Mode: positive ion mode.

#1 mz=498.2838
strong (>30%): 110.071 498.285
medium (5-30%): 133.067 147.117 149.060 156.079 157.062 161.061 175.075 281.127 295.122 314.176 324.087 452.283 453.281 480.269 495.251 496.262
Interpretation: Small ions: 147.117 C11H15+, 110.071 C5H8N3+. Often a marker: 110.071 (histidine immonium); isomers are possible. It comes off at 195 s.

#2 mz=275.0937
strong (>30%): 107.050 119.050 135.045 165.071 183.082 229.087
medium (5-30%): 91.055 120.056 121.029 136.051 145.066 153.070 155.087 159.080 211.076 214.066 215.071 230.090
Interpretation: Small ions: 107.050 C7H7O+. It comes off at 199 s.

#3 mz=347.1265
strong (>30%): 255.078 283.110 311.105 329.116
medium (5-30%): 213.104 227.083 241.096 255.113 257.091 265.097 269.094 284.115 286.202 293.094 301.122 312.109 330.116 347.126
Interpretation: Ion formula probably C22H19O4+. This scan alone may not settle the call. It comes off at 207 s.

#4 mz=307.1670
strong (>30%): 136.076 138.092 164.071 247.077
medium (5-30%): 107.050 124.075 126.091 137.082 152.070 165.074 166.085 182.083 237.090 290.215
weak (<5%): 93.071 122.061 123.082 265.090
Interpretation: Small ions: 138.092 C8H12NO+, 136.076 C8H10NO+. Often a marker: 136.076 (tyrosine immonium); isomers are possible. It comes off at 209 s.

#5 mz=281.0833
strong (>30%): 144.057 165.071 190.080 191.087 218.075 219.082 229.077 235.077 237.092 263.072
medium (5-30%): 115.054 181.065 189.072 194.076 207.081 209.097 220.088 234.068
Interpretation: Precursor loses H2O to 263.072. Small ions: 115.054 C9H7+. It comes off at 212 s.

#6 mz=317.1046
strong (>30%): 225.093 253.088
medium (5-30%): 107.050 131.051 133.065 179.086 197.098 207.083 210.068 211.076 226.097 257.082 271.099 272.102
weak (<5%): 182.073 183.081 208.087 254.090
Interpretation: Precursor loses CH2O2 to 271.099. Small ions: 107.050 C7H7O+. It comes off at 215 s.

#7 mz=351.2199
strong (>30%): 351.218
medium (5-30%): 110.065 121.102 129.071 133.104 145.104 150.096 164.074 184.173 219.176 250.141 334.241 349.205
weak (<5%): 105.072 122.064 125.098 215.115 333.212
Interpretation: Small ions: 129.071 C10H9+. It comes off at 256 s.

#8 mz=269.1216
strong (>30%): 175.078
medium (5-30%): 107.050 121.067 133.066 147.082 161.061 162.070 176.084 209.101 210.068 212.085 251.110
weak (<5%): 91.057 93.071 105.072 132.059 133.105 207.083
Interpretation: Precursor loses C2H4O2 to 209.101. Small ions: 107.050 C7H7O+. It comes off at 262 s.

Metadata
Organism or sample type: Ceratotherium simum simum
MS platform: maXis
Preparation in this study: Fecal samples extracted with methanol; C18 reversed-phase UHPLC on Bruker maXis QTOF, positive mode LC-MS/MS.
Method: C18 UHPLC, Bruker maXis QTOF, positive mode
Extract: methanol
Material: feces
Project: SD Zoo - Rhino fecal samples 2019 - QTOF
Tags: rhino, transition, fecal metabolome
